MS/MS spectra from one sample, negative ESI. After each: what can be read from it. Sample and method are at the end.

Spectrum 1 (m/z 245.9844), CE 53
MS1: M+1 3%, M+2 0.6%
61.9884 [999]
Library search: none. Candidate ion formulas, none certain: C4H9NO7PS- (77% of fragment height). RT = 5.9 min

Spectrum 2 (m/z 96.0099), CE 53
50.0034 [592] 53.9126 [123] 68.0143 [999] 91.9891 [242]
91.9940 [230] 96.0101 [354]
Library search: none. Formula: undetermined. Mass differences fit CO to 68.0143, CH2O2 to 50.0034. RT = 5.9 min

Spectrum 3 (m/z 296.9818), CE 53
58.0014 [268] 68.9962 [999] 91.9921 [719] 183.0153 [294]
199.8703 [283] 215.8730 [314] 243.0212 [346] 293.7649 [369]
Ion formula probably C5H4F6NaO6-. This ion alone may not settle the call. Much of the strong signal is not assigned to this ion. RT = 6.1 min

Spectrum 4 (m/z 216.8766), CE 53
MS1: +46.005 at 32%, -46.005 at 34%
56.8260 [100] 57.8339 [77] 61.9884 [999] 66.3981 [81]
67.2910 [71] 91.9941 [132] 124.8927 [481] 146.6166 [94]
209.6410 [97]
Likely inorganic or metal-containing ion. RT = 6.2 min

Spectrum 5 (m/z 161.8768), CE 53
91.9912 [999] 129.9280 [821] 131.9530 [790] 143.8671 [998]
Likely inorganic or metal-containing ion. RT = 6.4 min

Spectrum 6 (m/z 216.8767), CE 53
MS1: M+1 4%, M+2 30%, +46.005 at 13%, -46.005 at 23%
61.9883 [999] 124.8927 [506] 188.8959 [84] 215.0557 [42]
Likely inorganic or metal-containing ion. RT = 6.9 min

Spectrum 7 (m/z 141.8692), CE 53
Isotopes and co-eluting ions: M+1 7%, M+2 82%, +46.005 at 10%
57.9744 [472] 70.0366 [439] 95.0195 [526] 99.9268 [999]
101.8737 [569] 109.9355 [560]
Likely inorganic or metal-containing ion. RT = 7.0 min

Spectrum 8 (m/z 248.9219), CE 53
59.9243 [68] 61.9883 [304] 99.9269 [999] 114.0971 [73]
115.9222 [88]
Likely inorganic or metal-containing ion. RT = 7.2 min

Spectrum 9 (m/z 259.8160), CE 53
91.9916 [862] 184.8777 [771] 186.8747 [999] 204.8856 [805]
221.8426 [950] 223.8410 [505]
Likely inorganic or metal-containing ion. RT = 7.8 min

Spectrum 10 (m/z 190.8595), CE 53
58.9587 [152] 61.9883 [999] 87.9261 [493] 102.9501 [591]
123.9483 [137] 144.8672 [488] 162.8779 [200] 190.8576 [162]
Likely inorganic or metal-containing ion. The spectrum may be mixed. RT = 8.6 min

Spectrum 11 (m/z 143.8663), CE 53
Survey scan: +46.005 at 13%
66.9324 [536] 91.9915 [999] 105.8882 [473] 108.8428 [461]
Likely inorganic or metal-containing ion. RT = 8.7 min

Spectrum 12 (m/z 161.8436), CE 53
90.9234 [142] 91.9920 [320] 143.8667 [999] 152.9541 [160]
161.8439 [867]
Likely inorganic or metal-containing ion. The spectrum may be mixed. RT = 8.9 min

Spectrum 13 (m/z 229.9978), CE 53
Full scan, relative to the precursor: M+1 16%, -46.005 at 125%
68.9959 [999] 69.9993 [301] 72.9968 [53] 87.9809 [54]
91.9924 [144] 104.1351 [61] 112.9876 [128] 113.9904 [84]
Ion formula probably C4H3F6O4-. The selected precursor is its M+1 isotope peak. RT = 8.9 min

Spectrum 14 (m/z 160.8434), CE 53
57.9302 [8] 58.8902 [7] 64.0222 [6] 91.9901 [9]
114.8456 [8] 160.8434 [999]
Likely inorganic or metal-containing ion. RT = 9.0 min

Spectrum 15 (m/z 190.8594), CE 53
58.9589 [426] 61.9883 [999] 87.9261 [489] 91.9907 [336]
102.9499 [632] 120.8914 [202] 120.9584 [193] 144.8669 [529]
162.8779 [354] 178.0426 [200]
Likely inorganic or metal-containing ion. The spectrum may be mixed. RT = 9.3 min

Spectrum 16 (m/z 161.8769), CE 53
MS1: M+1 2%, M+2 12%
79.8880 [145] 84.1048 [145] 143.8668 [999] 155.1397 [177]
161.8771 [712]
Likely inorganic or metal-containing ion. RT = 9.8 min

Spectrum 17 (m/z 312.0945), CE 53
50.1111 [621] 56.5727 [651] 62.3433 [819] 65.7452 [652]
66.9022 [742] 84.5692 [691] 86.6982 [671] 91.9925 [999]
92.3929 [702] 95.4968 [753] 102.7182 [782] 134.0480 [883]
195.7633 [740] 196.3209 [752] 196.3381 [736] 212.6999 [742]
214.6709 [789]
Ion formula probably C11H14N5O6-. A better scan would help confirm this. Much of the strong signal is not assigned to this ion. RT = 11.9 min

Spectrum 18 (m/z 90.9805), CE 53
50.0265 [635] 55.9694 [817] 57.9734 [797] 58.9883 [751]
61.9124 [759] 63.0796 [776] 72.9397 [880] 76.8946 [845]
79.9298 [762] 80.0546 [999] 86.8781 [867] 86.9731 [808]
Likely inorganic or metal-containing ion. The spectrum may be mixed. RT = 12.0 min

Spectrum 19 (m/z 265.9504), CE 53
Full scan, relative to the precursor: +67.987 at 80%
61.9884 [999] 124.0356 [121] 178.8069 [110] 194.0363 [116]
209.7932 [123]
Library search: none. Candidate ion formulas, none certain: C7H2ClFNO7- (42% of fragment height). RT = 12.4 min

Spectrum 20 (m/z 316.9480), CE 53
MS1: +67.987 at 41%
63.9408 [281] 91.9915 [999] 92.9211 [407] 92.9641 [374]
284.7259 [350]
Likely inorganic or metal-containing ion. RT = 13.0 min

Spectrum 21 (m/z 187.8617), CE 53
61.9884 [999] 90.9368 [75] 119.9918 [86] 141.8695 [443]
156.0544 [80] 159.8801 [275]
Likely inorganic or metal-containing ion. RT = 13.4 min

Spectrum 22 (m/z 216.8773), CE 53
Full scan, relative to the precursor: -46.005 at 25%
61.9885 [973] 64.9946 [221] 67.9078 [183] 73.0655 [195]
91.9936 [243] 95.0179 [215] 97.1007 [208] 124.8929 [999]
Likely inorganic or metal-containing ion. RT = 14.0 min

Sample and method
Mass spectrometer: Thermo Q Exactive Orbitrap
Run type: blank
Dataset: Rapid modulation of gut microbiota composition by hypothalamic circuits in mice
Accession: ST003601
